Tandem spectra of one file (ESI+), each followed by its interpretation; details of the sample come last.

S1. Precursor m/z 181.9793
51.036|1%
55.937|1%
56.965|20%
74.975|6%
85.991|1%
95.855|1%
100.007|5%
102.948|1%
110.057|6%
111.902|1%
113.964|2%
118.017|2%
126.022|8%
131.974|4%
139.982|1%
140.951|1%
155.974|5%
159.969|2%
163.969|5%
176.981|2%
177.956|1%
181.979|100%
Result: Likely inorganic or metal-containing ion. Observed at 0.3 min.

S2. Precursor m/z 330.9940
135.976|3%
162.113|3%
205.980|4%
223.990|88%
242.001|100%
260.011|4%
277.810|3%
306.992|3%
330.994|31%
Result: Ranked ion formulas (unconfirmed): C15H8ClN2O3S+ (63% of fragment height). Observed at 0.3 min.

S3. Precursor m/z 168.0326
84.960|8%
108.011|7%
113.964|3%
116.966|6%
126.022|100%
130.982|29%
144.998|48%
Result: [M+H]+ of C4H9NO4S; best candidate, uncertain: N-Acetyltaurine, CC(=O)NCCS(=O)(=O)O. Likely class: Organic sulfonic acids and derivatives. Observed at 0.3 min.
Chance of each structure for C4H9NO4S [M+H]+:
N-Acetyltaurine, CC(=O)NCCS(=O)(=O)O (0.56)
not listed (0.44)
Assigned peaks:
126.022 C2H8NO3S+
108.011 C2H6NO2S+

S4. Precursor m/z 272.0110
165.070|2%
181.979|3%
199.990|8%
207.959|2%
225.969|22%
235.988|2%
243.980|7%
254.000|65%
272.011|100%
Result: Ranked ion formulas (unconfirmed): C14H7ClNO3+ (68% of fragment height). If right, neutral C14H6ClNO3, [M+H]+. Neutral losses: H2O to 254.000, C2H4 to 243.980, C2H6O to 225.969. Observed at 0.4 min.

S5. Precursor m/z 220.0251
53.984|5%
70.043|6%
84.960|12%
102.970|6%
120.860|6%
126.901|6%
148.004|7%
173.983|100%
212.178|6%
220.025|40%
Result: Ion formula probably C5H11NNaO5S+. Observed at 0.4 min.
Chance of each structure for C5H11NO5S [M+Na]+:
O=C(CCO)NCCS(=O)(=O)O (in silico) (0.07)
Tauropine, CC(NCCS(=O)(=O)O)C(=O)O (0.06)
COCC(=O)NCCS(=O)(=O)O (in silico) (0.03)
not listed (0.84)
Assigned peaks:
220.025 C5H11NNaO5S+ precursor
173.983 C3H5NNaO4S+
148.004 C2H7NNaO3S+

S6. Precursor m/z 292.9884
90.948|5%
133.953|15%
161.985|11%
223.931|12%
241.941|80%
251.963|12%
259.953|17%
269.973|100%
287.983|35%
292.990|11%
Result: Likely inorganic or metal-containing ion. Observed at 0.4 min.

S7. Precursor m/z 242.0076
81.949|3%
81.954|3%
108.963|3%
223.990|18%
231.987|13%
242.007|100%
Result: Likely inorganic or metal-containing ion. Observed at 0.4 min.

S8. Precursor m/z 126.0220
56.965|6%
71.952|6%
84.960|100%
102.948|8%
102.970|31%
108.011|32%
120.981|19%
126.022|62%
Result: The ion is C2H8NO3S+. May be an in-source fragment. Some main peaks are unassigned, so the spectrum may be mixed. Observed at 0.4 min.

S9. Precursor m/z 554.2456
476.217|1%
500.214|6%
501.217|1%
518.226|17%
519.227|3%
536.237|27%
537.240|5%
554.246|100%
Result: Neutral losses: H2O to 536.237, 2 H2O to 518.226, 3 H2O to 500.214. Observed at 3.7 min.

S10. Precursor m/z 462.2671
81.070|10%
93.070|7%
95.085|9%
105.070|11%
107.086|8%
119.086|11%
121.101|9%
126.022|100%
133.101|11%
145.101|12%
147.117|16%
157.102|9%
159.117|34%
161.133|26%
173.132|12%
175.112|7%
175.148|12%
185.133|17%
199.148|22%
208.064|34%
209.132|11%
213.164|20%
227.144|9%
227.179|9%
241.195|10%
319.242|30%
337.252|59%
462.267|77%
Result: Ion formula probably C26H40NO4S+. May be an in-source fragment. Observed at 3.7 min.
Assigned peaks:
462.267 C26H40NO4S+ precursor
337.252 C24H33O+
319.242 C24H31+
241.195 C18H25+
227.179 C17H23+
227.144 C16H19O+
213.164 C16H21+
209.132 C16H17+
208.064 C7H14NO4S+
199.148 C15H19+
185.133 C14H17+
175.148 C13H19+
175.112 C12H15O+
173.132 C13H17+
161.133 C12H17+
159.117 C12H15+
157.102 C12H13+
147.117 C11H15+
145.101 C11H13+
133.101 C10H13+
126.022 C2H8NO3S+
121.101 C9H13+
119.086 C9H11+
107.086 C8H11+
105.070 C8H9+
95.085 C7H11+
93.070 C7H9+
81.070 C6H9+

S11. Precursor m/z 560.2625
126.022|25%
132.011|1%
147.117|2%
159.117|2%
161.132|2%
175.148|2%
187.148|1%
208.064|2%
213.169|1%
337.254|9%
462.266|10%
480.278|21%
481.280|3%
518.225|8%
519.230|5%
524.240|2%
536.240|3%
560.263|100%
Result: Unknown. Observed at 3.7 min.

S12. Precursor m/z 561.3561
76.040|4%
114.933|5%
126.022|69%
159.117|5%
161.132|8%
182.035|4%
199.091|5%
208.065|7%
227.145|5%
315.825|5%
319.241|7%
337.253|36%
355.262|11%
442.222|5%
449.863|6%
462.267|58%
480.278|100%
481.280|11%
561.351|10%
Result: Ion formula probably C28H53N2O7S+. Observed at 3.8 min.
Chance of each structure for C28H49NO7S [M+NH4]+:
CCC1C(O)C2C3CCC(C(C)CCC(=O)NCCS(=O)(=O)O)C3(C)CC(O)C2C2(C)CCC(O)CC12 (0.10)
COC1(OC)CCC2(C)C(CC(O)C3C2CCC2(C)C(C(C)CCC(=O)NCCS(=O)(=O)O)CCC32)C1 (in silico) (0.06)
not listed (0.84)
Assigned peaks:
561.351 C28H53N2O7S+ precursor
480.278 C26H42NO5S+
462.267 C26H40NO4S+
337.253 C16H37N2O3S+
319.241 C16H35N2O2S+
208.065 C7H14NO4S+
161.132 C12H17+
159.117 C12H15+
126.022 C2H8NO3S+
76.040 C2H6NO2+

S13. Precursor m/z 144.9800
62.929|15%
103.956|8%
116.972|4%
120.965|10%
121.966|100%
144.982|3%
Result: Likely inorganic or metal-containing ion. Observed at 9.7 min.

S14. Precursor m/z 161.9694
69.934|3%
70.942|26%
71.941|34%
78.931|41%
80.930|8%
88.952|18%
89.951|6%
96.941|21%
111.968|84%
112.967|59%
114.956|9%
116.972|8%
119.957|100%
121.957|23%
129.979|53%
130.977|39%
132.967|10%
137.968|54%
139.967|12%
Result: Likely inorganic or metal-containing ion. Observed at 11.9 min.

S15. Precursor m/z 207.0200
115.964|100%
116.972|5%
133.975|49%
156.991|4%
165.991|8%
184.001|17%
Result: Likely inorganic or metal-containing ion. A better scan would help confirm this. Observed at 11.9 min.

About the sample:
MS platform: Q Exactive
Sample: method: C18 reverse phase, positive ESI, Q Exactive; run type: standard
Project: ONR Primary Bile acids
